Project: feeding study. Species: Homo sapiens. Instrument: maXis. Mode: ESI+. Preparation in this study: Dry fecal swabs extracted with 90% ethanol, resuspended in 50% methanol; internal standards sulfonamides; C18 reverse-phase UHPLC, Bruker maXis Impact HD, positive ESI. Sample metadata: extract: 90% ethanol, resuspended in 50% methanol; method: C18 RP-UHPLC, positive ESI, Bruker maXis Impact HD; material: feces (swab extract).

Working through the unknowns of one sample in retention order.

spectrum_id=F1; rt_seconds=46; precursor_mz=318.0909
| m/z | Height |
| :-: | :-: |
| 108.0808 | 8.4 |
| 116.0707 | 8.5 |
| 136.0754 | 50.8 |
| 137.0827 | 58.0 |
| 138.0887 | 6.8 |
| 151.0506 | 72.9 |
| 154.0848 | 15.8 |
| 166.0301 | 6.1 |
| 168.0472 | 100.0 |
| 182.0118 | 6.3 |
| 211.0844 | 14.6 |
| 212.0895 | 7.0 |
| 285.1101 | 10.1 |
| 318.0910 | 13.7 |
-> Candidate ion formulas, none certain: C15H16N3O3S+, score 0.74. Top candidate: [M+H]+ of C15H15N3O3S. Assuming C15H16N3O3S+: peaks explained: 211.0844 C13H11N2O+, 168.0472 C8H10NOS+, 166.0301 C8H8NOS+, 154.0848 C8H12NO2+, 151.0506 C7H7N2O2+, 136.0754 C8H10NO+, 116.0707 C5H10NO2+, 108.0808 C7H10N+. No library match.

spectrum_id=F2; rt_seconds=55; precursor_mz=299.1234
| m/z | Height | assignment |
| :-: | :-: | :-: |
| 102.0908 | 18.2 | C5H12NO+ |
| 148.0762 | 16.3 | C9H10NO+ |
| 160.0391 | 25.4 | C9H6NO2+ |
| 160.0742 | 24.9 | C10H10NO+ |
| 166.0865 | 21.7 | C9H12NO2+ |
| 176.0698 | 25.1 | C10H10NO2+ |
| 178.0853 | 51.6 | C10H12NO2+ |
| 194.0801 | 100.0 | C10H12NO3+ |
| 204.0668 | 16.3 | C11H10NO3+ |
| 221.0909 | 20.4 | C11H13N2O3+ |
| 222.0762 | 45.5 | C11H12NO4+ |
| 236.0924 | 28.2 | C12H14NO4+ |
| 246.0762 | 18.8 | C13H12NO4+ |
| 264.0866 | 29.9 | C13H14NO5+ |
-> Best ion formula, uncertain: C13H19N2O6+.

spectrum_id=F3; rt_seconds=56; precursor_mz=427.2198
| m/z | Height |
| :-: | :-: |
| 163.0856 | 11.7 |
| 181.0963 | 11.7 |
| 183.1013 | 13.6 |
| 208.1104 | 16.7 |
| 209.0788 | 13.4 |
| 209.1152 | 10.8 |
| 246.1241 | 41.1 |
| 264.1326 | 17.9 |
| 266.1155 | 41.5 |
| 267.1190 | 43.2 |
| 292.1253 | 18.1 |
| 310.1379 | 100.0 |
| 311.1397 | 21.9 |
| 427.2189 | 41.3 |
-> Formula: undetermined. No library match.

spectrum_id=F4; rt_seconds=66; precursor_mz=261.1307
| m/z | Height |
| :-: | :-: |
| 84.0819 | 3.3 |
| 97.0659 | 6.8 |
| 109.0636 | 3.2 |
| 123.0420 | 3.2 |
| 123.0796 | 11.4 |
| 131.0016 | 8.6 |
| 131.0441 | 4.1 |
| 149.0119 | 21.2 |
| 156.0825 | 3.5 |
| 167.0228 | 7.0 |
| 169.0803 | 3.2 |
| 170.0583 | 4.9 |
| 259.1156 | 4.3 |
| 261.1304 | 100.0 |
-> Small ions: 97.0659 C6H9O+, 84.0819 C5H10N+. Commonly read as 84.0819 (lysine or pipecolate immonium), though other structures fit. Formula: undetermined. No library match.

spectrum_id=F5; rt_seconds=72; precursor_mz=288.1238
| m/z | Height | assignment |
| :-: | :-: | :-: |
| 98.0950 | 3.4 | C6H12N+ |
| 131.0009 | 5.4 |  |
| 139.0064 | 4.2 |  |
| 144.1012 | 9.3 |  |
| 145.0977 | 4.0 |  |
| 149.0105 | 4.9 |  |
| 184.0775 | 2.8 |  |
| 186.0860 | 2.7 |  |
| 194.1132 | 2.9 |  |
| 224.9755 | 2.6 |  |
| 244.0959 | 29.5 | C14H14NO3+ |
| 245.1006 | 9.4 |  |
| 270.1091 | 8.0 | C16H16NO3+ |
| 288.1223 | 100.0 | C16H18NO4+ precursor |
-> Best ion formula, uncertain: C16H18NO4+.

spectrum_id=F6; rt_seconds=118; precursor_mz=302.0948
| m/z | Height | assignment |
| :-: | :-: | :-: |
| 81.0703 | 8.8 | C6H9+ |
| 97.0647 | 5.1 | C6H9O+ |
| 123.0803 | 6.4 |  |
| 131.0016 | 6.0 |  |
| 135.0549 | 33.0 | C7H7N2O+ |
| 136.0747 | 57.6 | C8H10NO+ |
| 137.0580 | 11.8 |  |
| 137.0826 | 37.3 |  |
| 154.0865 | 6.1 | C8H12NO2+ |
| 168.0472 | 100.0 | C8H10NOS+ |
| 169.0508 | 6.8 |  |
| 211.0613 | 7.1 |  |
| 269.1205 | 13.3 |  |
| 302.0966 | 5.0 | C15H16N3O2S+ precursor |
-> [M+H]+ of C15H15N3O2S; best candidate, uncertain: Cc1c[nH]c(CSc2nc3ccc(O)cc3[nH]2)c(C)c1=O.
Chance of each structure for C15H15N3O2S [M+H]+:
  55% Cc1c[nH]c(CSc2nc3ccc(O)cc3[nH]2)c(C)c1=O
  4% COc1ccnc(CSc2nc3c(O)cccc3[nH]2)c1C (in silico)
  41% other

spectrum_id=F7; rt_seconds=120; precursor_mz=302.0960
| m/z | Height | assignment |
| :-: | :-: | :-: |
| 108.0797 | 4.4 | C7H10N+ |
| 112.9907 | 3.9 |  |
| 123.0810 | 3.9 |  |
| 135.0551 | 43.3 | C7H7N2O+ |
| 136.0752 | 47.4 | C8H10NO+ |
| 137.0588 | 4.0 |  |
| 137.0826 | 22.5 |  |
| 154.0844 | 5.9 | C8H12NO2+ |
| 168.0475 | 100.0 | C8H10NOS+ |
| 169.0505 | 12.0 |  |
| 170.0455 | 5.0 |  |
| 268.1104 | 5.2 |  |
| 269.1150 | 18.2 |  |
| 302.0959 | 18.0 | C15H16N3O2S+ precursor |
-> [M+H]+ of C15H15N3O2S; best candidate, uncertain: Cc1c[nH]c(CSc2nc3ccc(O)cc3[nH]2)c(C)c1=O. Likely class: Benzimidazoles.
Chance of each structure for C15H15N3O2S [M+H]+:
  57% Cc1c[nH]c(CSc2nc3ccc(O)cc3[nH]2)c(C)c1=O
  4% COc1ccnc(CSc2nc3c(O)cccc3[nH]2)c1C (in silico)
  39% other

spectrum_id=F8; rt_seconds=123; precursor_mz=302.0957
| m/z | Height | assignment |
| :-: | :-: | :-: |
| 108.0804 | 8.4 | C7H10N+ |
| 135.0544 | 45.4 | C7H7N2O+ |
| 136.0755 | 60.9 | C8H10NO+ |
| 137.0827 | 34.0 |  |
| 138.0870 | 4.0 |  |
| 154.0862 | 13.6 | C8H12NO2+ |
| 167.0280 | 3.1 |  |
| 168.0473 | 100.0 | C8H10NOS+ |
| 169.0501 | 10.4 |  |
| 170.0400 | 2.4 |  |
| 252.1122 | 3.1 |  |
| 254.0920 | 2.7 |  |
| 269.1131 | 15.4 |  |
| 302.0948 | 16.3 | C15H16N3O2S+ precursor |
-> [M+H]+ of C15H15N3O2S; best candidate, uncertain: Cc1c[nH]c(CSc2nc3ccc(O)cc3[nH]2)c(C)c1=O. Likely class: Benzimidazoles.
Chance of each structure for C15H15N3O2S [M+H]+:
  57% Cc1c[nH]c(CSc2nc3ccc(O)cc3[nH]2)c(C)c1=O
  4% COc1ccnc(CSc2nc3c(O)cccc3[nH]2)c1C (in silico)
  39% other
